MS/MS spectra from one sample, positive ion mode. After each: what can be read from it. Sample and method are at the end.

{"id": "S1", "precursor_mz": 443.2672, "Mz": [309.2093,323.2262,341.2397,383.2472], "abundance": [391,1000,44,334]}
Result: Losses from the precursor: C2H4O2 to 383.2472. Candidate ion formulas, none certain: C21H39N4O4S+ (100% of fragment height). RT = 193 s

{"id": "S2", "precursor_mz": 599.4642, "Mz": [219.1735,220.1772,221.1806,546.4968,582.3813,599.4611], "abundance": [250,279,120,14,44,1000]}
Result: Ion formula probably C36H64NaO5+. This ion alone may not settle the call. RT = 193 s

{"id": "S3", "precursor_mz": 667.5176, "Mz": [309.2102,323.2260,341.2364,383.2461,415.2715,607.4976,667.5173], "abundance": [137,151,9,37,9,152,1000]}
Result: Losses from the precursor: C2H4O2 to 607.4976. Candidate ion formulas, none certain: C36H77O6P2+ (96% of fragment height). RT = 193 s

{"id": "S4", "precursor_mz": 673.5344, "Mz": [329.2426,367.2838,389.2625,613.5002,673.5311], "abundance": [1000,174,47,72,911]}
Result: Candidate ion formulas, none certain: C37H73N2O8+ (93% of fragment height). RT = 193 s

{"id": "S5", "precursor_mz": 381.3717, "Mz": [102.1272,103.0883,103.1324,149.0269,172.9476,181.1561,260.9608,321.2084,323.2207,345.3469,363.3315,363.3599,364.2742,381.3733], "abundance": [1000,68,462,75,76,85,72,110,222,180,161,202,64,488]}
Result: Ion formula probably C25H49O2+. RT = 197 s

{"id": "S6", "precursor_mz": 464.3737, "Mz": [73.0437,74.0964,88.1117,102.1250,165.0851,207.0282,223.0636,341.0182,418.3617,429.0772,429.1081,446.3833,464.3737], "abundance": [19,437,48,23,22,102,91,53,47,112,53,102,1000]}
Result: Ion formula probably C28H50NO4+. This scan alone may not settle the call. RT = 199 s

{"id": "S7", "precursor_mz": 686.4634, "Mz": [149.0234,167.0326,205.0834,279.1588,391.2831,408.3141,686.4583], "abundance": [218,60,66,319,1000,46,130], "annotation": ["C8H5O3+","","","C16H23O4+","C24H39O4+","","precursor"]}
Result: Ion formula probably C40H64NO8+. This ion alone may not settle the call. RT = 201 s

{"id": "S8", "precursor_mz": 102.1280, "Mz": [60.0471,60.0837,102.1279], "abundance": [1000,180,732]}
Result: Ion formula probably C6H16N+. RT = 202 s

{"id": "S9", "precursor_mz": 492.4039, "Mz": [102.1287,149.0212,391.2824,492.4086], "abundance": [1000,49,50,794], "annotation": ["","","C24H39O4+ (loss of C6H15N)","precursor"]}
Result: Ion formula probably C30H54NO4+. RT = 203 s

{"id": "S10", "precursor_mz": 582.2744, "Mz": [223.0503,279.1241,453.1245,509.1859,565.2479,582.2720], "abundance": [74,42,90,242,1000,179], "annotation": ["C4H17O6P2+","","C21H27O7P2+ (loss of C8H19N)","C25H35O7P2+ (loss of C4H11N)","C29H43O7P2+ (loss of NH3)","precursor"]}
Result: Ion formula probably C29H46NO7P2+. RT = 205 s

{"id": "S11", "precursor_mz": 790.5560, "Mz": [184.0719,772.5536,787.9916,790.5596], "abundance": [111,164,9,1000], "annotation": ["C9H12O4+•","C42H79NO9P+ (loss of H2O)","","precursor"]}
Result: Ion formula probably C42H81NO10P+. Class: Glycerophospholipids. RT = 206 s

{"id": "S12", "precursor_mz": 371.3161, "Mz": [59.0628,71.0867,83.0522,101.0602,111.0433,129.0548,147.0654,241.1778,241.1923,259.1897,268.9757,354.3453,355.2065,371.3175], "abundance": [241,62,70,142,196,544,230,172,89,125,61,77,62,1000], "annotation": ["","","","C5H9O2+","C6H7O2+","C6H9O3+","C6H11O4+","","","C14H27O4+ (loss of C8H16)","","","","precursor"]}
Result: [M+H]+ of C22H42O4; best candidate, uncertain: Di(2-ethylhexyl) adipate, CCCCC(CC)COC(=O)CCCCC(=O)OCC(CC)CCCC. Class: Fatty Acyls. This scan alone may not settle the call. RT = 215 s.
Possible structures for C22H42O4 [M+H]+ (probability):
- Di(2-ethylhexyl) adipate, CCCCC(CC)COC(=O)CCCCC(=O)OCC(CC)CCCC 0.50
- Dioctyl adipate, CCCCCCCCOC(=O)CCCCC(=O)OCCCCCCCC 0.11
- not listed 0.39

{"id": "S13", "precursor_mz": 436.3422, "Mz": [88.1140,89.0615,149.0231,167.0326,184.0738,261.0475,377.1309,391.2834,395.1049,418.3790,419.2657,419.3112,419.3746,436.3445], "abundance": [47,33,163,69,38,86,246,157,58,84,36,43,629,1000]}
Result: Ion formula probably C26H46NO4+. This spectrum alone may not be enough to confirm it. RT = 215 s

{"id": "S14", "precursor_mz": 691.4180, "Mz": [301.1414,413.2666,691.4179], "abundance": [304,1000,395], "annotation": ["C16H22NaO4+","","precursor"]}
Result: Ion formula probably C40H60NaO8+. This scan alone may not settle the call. RT = 216 s

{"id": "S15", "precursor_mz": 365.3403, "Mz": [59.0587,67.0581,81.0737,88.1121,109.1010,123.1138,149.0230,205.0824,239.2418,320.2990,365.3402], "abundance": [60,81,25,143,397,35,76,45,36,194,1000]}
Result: Ion formula probably C24H45O2+. This ion alone may not settle the call. RT = 217 s

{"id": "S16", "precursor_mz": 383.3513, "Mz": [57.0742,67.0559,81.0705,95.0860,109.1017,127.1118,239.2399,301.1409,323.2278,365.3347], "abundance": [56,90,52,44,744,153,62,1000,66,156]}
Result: Ion formula probably C24H47O3+. RT = 217 s

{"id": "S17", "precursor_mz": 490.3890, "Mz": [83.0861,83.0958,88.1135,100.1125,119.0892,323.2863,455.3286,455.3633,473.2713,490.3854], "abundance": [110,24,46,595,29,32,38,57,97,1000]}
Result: Fragments with one fitting formula: 100.1125 C6H14N+, 83.0861 C6H11+. Candidate ion formulas, none certain: C30H52NO4+ (40% of fragment height). RT = 218 s

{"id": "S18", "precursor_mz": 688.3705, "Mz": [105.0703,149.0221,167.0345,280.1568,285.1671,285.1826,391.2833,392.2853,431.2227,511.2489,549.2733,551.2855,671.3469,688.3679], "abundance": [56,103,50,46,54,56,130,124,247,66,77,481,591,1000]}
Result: Losses from the precursor: NH3 to 671.3469. Fragments with one fitting formula: 105.0703 C8H9+. RT = 218 s

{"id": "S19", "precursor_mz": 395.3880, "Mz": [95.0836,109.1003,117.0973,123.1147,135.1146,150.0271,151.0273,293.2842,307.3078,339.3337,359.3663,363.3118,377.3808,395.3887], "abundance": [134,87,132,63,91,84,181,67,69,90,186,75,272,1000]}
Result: The ion is C26H51O2+. RT = 222 s

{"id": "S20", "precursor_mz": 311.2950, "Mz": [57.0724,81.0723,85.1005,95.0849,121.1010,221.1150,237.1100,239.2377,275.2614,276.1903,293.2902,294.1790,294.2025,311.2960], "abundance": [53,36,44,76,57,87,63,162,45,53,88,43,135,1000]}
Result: The ion is C20H39O2+. This scan alone may not settle the call. RT = 235 s

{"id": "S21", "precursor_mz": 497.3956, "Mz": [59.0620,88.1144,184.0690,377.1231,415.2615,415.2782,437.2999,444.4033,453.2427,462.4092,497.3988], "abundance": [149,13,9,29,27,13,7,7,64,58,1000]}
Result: Ion formula probably C28H53N2O5+. This ion alone may not settle the call. RT = 238 s

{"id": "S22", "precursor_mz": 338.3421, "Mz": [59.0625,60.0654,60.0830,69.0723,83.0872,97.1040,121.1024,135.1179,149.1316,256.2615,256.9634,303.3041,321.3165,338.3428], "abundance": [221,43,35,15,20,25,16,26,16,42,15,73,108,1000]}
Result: The ion is C22H44NO+. RT = 240 s

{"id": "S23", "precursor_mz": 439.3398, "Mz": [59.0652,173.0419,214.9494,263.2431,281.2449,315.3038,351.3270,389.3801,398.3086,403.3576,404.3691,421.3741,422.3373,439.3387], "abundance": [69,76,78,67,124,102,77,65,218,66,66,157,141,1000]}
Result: Ion formula probably C26H47O5+. This ion alone may not settle the call. RT = 241 s

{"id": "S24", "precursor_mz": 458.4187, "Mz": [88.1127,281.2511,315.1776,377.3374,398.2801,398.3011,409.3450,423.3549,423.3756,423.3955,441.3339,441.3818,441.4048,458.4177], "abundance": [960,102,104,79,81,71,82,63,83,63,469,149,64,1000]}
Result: Fragments with one fitting formula: 88.1127 C5H14N+. RT = 250 s

{"id": "S25", "precursor_mz": 745.4885, "Mz": [163.1111,219.1741,672.4015,728.4645,745.4903], "abundance": [43,901,38,172,1000], "annotation": ["C11H15O+","C15H23O+","C40H54N3O6+ (loss of C4H11N)","C44H62N3O6+ (loss of NH3)","precursor"]}
Result: [M+NH4]+ of C44H61N3O6; best candidate, uncertain: CC(C)(C)c1cc(Cn2c(=O)n(Cc3cc(C(C)(C)C)c(O)c(C(C)(C)C)c3)c(=O)n(Cc3cc(C(C)(C)C)c(O)c(C(C)(C)C)c3)c2=O)ccc1O. Class: Benzene and substituted derivatives. RT = 252 s.
Possible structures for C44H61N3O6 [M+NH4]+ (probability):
- CC(C)(C)c1cc(Cn2c(=O)n(Cc3cc(C(C)(C)C)c(O)c(C(C)(C)C)c3)c(=O)n(Cc3cc(C(C)(C)C)c(O)c(C(C)(C)C)c3)c2=O)ccc1O 0.67
- not listed 0.33

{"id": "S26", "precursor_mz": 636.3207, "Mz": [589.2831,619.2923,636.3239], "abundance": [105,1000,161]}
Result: Candidate ion formulas, none certain: C29H50NO14+ (80% of fragment height); C42H42N3O3+ (86% of fragment height). The first would be C29H46O14 as [M+NH4]+. Assuming C29H50NO14+: assigned ions: 619.2923 C29H47O14+, 589.2831 C28H45O13+. RT = 257 s

{"id": "S27", "precursor_mz": 774.5620, "Mz": [184.0725,756.5553,774.5611], "abundance": [156,602,1000], "annotation": ["C5H15NO4P+","C42H79NO8P+ (loss of H2O)","precursor"]}
Result: A weak lead: PS O-36:2, C42H80NO9P, [M+H]+. RT = 262 s

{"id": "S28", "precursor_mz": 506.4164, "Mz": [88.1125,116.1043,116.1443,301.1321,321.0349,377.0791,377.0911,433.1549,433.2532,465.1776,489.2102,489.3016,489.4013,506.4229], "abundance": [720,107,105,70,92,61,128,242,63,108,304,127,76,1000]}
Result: Fragments with one fitting formula: 116.1443 C7H18N+, 88.1125 C5H14N+. RT = 266 s

{"id": "S29", "precursor_mz": 419.3151, "Mz": [57.0726,71.0872,85.1025,127.1480,149.0234,167.0343,275.1636,293.1749,360.3299,419.3153], "abundance": [35,99,65,99,562,65,140,147,39,1000], "annotation": ["","","","C9H19+","C8H5O3+","C8H7O4+","C17H23O3+ (loss of C9H20O)","C17H25O4+ (loss of C9H18)","","precursor"]}
Result: [M+H]+ of C26H42O4; probably Diisononyl phthalate, CC(C)CCCCCCOC(=O)c1ccccc1C(=O)OCCCCCCC(C)C or a near isomer. Class: Benzene and substituted derivatives. RT = 268 s.
Possible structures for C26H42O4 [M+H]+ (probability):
- Diisononyl phthalate, CC(C)CCCCCCOC(=O)c1ccccc1C(=O)OCCCCCCC(C)C 0.76
- Bis(3,5,5-trimethylhexyl) phthalate, CC(CCOC(=O)c1ccccc1C(=O)OCCC(C)CC(C)(C)C)CC(C)(C)C 0.08
- not listed 0.16

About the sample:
Run type: pooled QC
Method: reversed-phase LC-MS QTOF positive mode
Study: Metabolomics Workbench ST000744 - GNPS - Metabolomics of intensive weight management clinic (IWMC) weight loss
